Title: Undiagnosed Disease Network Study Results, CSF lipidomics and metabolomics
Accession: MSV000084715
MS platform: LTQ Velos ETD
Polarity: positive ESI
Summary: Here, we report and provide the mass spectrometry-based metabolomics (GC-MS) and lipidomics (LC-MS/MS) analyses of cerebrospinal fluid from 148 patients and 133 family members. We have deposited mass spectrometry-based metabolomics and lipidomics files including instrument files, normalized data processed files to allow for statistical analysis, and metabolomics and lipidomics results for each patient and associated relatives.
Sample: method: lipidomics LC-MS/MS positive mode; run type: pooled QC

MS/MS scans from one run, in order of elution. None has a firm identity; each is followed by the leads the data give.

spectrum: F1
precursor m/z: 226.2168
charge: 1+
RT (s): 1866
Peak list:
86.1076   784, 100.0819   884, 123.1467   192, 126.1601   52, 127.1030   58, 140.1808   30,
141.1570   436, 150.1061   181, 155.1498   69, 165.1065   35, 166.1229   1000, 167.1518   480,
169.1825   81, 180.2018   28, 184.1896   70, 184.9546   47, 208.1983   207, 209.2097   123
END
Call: Ion formula probably C14H28NO+. A better scan would help confirm this. Much of the strong signal is not assigned to this ion.

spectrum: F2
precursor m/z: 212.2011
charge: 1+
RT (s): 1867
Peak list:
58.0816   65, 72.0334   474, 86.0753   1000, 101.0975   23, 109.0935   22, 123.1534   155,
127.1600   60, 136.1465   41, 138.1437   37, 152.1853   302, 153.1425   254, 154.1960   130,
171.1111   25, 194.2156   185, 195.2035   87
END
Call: Ion formula probably C13H26NO+. A better scan would help confirm this. Much of the strong signal is not assigned to this ion.

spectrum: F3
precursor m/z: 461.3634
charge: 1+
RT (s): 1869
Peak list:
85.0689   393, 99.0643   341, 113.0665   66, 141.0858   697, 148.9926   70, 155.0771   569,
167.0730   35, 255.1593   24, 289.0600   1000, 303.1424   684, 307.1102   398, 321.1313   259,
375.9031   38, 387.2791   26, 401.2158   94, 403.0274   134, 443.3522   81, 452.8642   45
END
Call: Ion formula probably C29H49O4+. Another ion of the same compound would help confirm this. Much of the strong signal is not assigned to this ion.

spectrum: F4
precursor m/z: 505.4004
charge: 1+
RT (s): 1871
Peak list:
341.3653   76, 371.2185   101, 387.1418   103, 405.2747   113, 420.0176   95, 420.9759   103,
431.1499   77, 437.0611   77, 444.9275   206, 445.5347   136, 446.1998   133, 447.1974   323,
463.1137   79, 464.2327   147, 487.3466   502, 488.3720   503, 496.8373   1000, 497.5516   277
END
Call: Ion formula probably C30H53N2O4+. A better scan would help confirm this.

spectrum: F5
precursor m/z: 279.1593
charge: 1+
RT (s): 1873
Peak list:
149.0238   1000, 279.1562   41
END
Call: Likely formula C16H22O4 ([M+H]+, ion C16H23O4+). Likely class: Benzene and substituted derivatives. Estimated probability 0.83.
Ranked candidates for C16H22O4 [M+H]+: Dibutyl phthalate, CCCCOC(=O)c1ccccc1C(=O)OCCCC (30%); Diisobutyl phthalate, CC(C)COC(=O)c1ccccc1C(=O)OCC(C)C (6%); Octyl hydrogen phthalate, CCCCCCCCOC(=O)c1ccccc1C(=O)O (6%); not listed (58%)
Annotated peaks: 149.0238 C8H5O3+

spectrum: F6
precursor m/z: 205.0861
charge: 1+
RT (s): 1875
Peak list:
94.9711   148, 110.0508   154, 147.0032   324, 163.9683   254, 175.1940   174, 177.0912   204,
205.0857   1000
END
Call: Ion formula probably C12H13O3+. A better scan would help confirm this.

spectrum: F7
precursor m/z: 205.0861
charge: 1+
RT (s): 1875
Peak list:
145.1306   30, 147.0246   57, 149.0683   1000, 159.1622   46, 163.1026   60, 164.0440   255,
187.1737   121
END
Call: Ion formula probably C12H13O3+. Much of the strong signal is not assigned to this ion.

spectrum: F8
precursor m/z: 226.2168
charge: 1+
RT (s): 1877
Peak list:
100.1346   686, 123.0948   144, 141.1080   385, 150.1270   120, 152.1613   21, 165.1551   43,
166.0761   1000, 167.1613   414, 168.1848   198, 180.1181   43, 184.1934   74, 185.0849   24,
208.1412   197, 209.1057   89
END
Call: Ion formula probably C14H28NO+. A better scan would help confirm this. Much of the strong signal is not assigned to this ion.

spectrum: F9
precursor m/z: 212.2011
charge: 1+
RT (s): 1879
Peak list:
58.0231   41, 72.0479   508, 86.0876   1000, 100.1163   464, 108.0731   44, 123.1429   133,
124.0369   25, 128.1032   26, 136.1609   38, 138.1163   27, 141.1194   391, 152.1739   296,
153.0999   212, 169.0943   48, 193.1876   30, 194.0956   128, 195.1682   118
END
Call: Ion formula probably C13H26NO+. Much of the strong signal is not assigned to this ion.

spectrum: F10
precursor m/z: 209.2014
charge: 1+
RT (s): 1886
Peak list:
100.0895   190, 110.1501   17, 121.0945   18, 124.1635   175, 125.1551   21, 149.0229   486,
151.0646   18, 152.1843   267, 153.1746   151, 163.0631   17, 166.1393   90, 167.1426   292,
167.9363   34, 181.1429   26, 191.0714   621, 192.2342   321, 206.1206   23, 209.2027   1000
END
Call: Ion formula probably C13H25N2+. A better scan would help confirm this.

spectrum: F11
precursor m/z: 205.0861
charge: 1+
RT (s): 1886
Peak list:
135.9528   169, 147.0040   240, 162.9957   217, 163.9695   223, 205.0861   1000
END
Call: Ion formula probably C12H13O3+.

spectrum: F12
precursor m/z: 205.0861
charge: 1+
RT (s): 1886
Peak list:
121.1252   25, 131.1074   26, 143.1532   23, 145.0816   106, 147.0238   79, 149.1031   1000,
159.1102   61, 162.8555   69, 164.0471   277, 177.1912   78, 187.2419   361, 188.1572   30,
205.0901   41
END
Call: Ion formula probably C12H13O3+. A better scan would help confirm this. Much of the strong signal is not assigned to this ion.

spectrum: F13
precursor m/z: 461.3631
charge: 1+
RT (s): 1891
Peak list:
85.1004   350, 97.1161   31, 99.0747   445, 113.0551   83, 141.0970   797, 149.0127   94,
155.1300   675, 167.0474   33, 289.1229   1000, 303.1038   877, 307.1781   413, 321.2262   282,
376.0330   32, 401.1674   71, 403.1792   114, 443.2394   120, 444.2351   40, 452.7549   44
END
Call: Ion formula probably C29H49O4+. Another ion of the same compound would help confirm this. Much of the strong signal is not assigned to this ion.

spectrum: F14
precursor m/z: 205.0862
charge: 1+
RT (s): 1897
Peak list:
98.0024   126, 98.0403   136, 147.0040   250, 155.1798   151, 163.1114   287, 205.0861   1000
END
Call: Ion formula probably C12H13O3+.

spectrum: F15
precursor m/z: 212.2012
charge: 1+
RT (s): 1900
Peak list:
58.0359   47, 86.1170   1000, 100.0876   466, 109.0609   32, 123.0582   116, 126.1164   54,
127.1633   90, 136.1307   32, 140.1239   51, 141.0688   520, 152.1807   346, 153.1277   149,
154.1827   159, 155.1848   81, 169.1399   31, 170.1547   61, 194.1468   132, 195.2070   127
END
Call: Ion formula probably C13H26NO+. Much of the strong signal is not assigned to this ion.
